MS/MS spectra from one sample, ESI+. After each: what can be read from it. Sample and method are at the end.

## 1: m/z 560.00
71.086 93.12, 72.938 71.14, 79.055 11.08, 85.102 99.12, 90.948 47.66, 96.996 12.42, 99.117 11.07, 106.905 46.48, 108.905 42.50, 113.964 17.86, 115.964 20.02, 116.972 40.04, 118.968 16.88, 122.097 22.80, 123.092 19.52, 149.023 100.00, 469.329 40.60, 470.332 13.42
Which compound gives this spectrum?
No confident formula. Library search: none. It comes off at 43.5 min.

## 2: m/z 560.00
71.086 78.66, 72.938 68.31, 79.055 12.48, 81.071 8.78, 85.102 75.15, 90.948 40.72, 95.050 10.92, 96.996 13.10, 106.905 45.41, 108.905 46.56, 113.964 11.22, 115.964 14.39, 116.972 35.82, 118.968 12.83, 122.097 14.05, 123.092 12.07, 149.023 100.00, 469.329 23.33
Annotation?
No confident formula. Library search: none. It comes off at 43.5 min.

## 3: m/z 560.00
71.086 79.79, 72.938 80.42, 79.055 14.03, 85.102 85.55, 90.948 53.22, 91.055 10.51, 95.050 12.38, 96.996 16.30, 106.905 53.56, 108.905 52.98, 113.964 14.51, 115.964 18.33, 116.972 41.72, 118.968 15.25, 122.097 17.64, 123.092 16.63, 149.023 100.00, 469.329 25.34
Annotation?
No confident formula. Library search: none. It comes off at 43.5 min.

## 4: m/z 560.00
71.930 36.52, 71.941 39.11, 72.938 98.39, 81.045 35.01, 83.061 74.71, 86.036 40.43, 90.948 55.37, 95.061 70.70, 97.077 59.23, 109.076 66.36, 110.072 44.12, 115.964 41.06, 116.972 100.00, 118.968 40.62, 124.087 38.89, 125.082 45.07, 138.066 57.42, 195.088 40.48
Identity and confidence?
No confident formula. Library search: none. It comes off at 43.5 min.

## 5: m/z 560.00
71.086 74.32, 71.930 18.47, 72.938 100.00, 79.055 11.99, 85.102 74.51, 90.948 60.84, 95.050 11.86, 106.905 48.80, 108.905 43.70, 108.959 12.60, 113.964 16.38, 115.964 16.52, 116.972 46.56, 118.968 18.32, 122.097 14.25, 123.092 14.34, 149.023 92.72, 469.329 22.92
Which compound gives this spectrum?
No confident formula. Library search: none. It comes off at 43.6 min.

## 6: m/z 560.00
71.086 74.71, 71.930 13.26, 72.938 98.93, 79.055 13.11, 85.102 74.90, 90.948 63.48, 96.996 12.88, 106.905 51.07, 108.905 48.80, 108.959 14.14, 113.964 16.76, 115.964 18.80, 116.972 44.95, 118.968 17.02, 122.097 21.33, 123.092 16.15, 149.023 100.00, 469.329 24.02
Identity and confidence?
No confident formula. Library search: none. It comes off at 43.6 min.

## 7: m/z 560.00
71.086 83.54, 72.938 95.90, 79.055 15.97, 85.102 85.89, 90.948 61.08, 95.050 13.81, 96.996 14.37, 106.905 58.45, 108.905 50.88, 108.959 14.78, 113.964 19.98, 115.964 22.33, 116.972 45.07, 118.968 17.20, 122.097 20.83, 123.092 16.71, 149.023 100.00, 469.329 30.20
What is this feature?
No confident formula. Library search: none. It comes off at 43.6 min.

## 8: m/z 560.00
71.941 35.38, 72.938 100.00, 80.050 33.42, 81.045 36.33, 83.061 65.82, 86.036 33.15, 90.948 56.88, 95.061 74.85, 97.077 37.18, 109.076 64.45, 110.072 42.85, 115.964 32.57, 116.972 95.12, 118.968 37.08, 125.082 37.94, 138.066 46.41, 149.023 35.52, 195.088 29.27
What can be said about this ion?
No confident formula. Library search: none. It comes off at 43.6 min.

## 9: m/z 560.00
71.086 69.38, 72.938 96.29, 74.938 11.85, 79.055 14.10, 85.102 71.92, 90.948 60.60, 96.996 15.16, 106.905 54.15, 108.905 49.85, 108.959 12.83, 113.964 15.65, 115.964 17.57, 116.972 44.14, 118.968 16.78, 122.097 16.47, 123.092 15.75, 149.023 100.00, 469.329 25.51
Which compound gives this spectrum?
No confident formula. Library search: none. It comes off at 43.6 min.

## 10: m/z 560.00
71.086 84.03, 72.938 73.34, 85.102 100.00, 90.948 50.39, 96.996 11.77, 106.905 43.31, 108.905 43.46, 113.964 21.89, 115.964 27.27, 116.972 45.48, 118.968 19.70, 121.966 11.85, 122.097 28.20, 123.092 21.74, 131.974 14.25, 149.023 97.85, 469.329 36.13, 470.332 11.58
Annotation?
No confident formula. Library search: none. It comes off at 43.7 min.

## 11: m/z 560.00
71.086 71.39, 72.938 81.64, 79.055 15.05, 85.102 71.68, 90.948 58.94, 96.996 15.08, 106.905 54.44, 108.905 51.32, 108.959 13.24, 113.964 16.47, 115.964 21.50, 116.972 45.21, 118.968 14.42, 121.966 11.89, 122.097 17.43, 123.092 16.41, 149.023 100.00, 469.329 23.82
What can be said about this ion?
No confident formula. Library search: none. It comes off at 43.7 min.

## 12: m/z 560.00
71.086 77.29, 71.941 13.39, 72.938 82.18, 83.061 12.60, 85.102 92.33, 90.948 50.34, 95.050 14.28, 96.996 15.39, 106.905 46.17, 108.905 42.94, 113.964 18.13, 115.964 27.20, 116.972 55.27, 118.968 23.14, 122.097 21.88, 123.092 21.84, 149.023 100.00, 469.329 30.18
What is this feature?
No confident formula. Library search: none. It comes off at 43.7 min.

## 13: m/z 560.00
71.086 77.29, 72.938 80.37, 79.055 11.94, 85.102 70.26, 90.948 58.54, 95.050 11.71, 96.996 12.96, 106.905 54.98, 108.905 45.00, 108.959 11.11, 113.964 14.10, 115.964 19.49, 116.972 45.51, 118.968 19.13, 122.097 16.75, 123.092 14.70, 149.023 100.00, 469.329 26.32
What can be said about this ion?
No confident formula. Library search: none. It comes off at 43.7 min.

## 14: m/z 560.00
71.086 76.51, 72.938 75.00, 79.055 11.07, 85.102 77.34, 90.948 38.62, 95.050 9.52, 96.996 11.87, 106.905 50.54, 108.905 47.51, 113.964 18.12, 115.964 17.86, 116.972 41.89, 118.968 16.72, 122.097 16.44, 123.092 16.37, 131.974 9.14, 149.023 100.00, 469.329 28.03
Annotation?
No confident formula. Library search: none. It comes off at 43.7 min.

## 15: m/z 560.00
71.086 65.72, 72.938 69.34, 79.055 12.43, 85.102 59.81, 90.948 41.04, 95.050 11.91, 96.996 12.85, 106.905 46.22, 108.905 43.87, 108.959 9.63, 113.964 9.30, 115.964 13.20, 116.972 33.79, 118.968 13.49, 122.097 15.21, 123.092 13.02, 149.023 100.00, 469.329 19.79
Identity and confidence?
No confident formula. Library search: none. It comes off at 43.8 min.

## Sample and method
Instrument: Q Exactive
Sample: run type: blank
Project: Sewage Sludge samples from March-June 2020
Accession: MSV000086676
